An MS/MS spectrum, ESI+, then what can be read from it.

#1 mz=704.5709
109.096 7
184.074 100 C5H15NO4P+
185.085 8
263.941 8
400.700 8
414.178 6
445.166 10
474.490 8
525.036 7
644.002 9
Annotation: Best ion formula, uncertain: C38H79N3O6P+. Estimated probability 0.51. RT 5.8 min.

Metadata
Instrument: maXis
Study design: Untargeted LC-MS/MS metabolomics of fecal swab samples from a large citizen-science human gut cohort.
Run type: blank
Data set: AmericanGut3K dataset
